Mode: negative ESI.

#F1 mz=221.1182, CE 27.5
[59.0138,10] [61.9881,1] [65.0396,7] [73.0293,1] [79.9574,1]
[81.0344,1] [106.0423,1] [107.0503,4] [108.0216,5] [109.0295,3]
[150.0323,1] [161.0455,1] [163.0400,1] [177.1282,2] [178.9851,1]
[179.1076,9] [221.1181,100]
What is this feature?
[M-H]- of C13H18O3; best candidate, uncertain: 1-(3,5-dihydroxyphenyl)-1-heptanone, CCCCCCC(=O)c1cc(O)cc(O)c1. Likely class: Organooxygen compounds.
Ranked candidates for C13H18O3 [M-H]-: 1-(3,5-dihydroxyphenyl)-1-heptanone, CCCCCCC(=O)c1cc(O)cc(O)c1 (0.69); 1-(3,5-dihydroxyphenyl)-2,2-dimethylpentan-1-one, CCCC(C)(C)C(=O)c1cc(O)cc(O)c1 (0.05); none of these (0.26)
Peaks: 59.0138 C2H3O2-; 65.0396 C5H5-; 73.0293 C3H5O2-; 81.0344 C5H5O-; 106.0423 C7H6O-•; 107.0503 C7H7O-; 108.0216 C6H4O2-•; 109.0295 C6H5O2-; 163.0400 C9H7O3- (C4H10 lost); 177.1282 C12H17O- (CO2 lost); 179.1076 C11H15O2- (C2H2O lost); 221.1181 precursor

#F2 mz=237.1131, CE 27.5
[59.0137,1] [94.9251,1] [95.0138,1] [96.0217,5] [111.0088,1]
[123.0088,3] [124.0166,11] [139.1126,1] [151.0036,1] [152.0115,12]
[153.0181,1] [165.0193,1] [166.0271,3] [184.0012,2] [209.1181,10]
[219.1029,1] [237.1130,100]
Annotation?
Likely 3-heptyl-2,5-dihydroxycyclohexa-2,5-diene-1,4-dione, CCCCCCCC1=C(O)C(=O)C=C(O)C1=O (C13H18O4, [M-H]-). Likely class: Organooxygen compounds.
Ranked candidates for C13H18O4 [M-H]-: 3-heptyl-2,5-dihydroxycyclohexa-2,5-diene-1,4-dione, CCCCCCCC1=C(O)C(=O)C=C(O)C1=O (0.81); none of these (0.19)
Peaks: 59.0137 C2H3O2-; 95.0138 C5H3O2-; 96.0217 C5H4O2-•; 111.0088 C5H3O3-; 124.0166 C6H4O3-•; 139.1126 C9H15O- (C4H2O3 lost); 152.0115 C7H4O4-•; 165.0193 C8H5O4- from *CCC1=C(O)C(=O)C=C(O)C1=O; 166.0271 C8H6O4-•; 209.1181 C12H17O3- (CO lost); 219.1029 C13H15O3- (H2O lost); 237.1130 precursor

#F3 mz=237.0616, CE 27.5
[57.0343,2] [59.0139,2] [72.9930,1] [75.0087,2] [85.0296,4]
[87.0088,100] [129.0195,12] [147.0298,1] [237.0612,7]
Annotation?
[M-H]- of C8H14O8; best candidate, uncertain: O=C(O)C(=O)CC(O)C(O)C(O)C(O)CO.
Ranked candidates for C8H14O8 [M-H]-: O=C(O)C(=O)CC(O)C(O)C(O)C(O)CO (0.52); 3-Deoxy-manno-oct-2-ulosonic acid, O=C(O)C1(O)CC(O)C(O)C(C(O)CO)O1 (0.26); none of these (0.22)
Peaks: 87.0088 C3H3O3-; 129.0195 C5H5O4-; 237.0612 precursor

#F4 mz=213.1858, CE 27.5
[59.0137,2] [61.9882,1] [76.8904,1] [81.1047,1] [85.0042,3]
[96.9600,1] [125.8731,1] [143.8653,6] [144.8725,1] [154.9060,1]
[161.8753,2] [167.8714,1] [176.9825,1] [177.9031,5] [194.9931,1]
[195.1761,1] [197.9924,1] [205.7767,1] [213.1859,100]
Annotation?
Composition C13H25O2-; not identified further.

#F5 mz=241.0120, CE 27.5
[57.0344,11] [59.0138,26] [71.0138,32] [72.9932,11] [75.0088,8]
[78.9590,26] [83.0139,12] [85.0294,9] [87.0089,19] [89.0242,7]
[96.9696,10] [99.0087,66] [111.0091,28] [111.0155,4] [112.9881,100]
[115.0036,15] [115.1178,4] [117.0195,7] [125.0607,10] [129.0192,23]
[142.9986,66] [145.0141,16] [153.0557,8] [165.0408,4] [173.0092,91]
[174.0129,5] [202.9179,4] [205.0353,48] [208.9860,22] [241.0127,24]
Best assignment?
Losses from the precursor: CH4O to 208.9860, C6H10O5 to 78.9590. Ranked ion formulas (unconfirmed): C6H10O8P- (90% of fragment height). The first would be C6H11O8P as [M-H]-. If C6H10O8P-: peaks explained: 208.9860 C5H6O7P-, 145.0141 C5H5O5-, 142.9986 C5H3O5-, 129.0192 C5H5O4-, 117.0195 C4H5O4-, 115.0036 C4H3O4-, 112.9881 C4HO4-, 111.0091 C5H3O3-, 99.0087 C4H3O3-, 96.9696 H2O4P-, 89.0242 C3H5O3-, 87.0089 C3H3O3-, 85.0294 C4H5O2-, 83.0139 C4H3O2-, 78.9590 O3P-, 75.0088 C2H3O3-, 72.9932 C2HO3-, 71.0138 C3H3O2-, 59.0138 C2H3O2-, 57.0344 C3H5O-. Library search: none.

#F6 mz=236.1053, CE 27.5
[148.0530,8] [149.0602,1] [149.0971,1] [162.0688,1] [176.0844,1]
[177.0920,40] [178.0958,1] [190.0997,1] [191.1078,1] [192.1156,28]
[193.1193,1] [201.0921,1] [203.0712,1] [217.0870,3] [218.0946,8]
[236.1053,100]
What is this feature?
Losses from the precursor: H2O to 218.0946, CO2 to 192.1156. No confident formula. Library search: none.

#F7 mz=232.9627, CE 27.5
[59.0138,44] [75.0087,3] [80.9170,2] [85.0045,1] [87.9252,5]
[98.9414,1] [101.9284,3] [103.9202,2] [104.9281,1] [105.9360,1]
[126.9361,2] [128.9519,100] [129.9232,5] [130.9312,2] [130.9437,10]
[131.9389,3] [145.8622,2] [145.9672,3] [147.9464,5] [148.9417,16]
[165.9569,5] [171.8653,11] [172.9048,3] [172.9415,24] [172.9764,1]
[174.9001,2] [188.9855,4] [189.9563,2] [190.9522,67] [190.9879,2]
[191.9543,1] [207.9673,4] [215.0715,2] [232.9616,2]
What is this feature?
Reads as inorganic or metal-containing ion.

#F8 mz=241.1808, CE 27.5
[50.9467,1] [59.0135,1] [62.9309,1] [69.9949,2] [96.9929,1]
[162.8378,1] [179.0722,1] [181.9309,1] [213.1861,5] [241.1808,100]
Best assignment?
Ion formula probably C14H25O3-.

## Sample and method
Species named by the depositors: Ardisia japonica
MS platform: Q Exactive
Title: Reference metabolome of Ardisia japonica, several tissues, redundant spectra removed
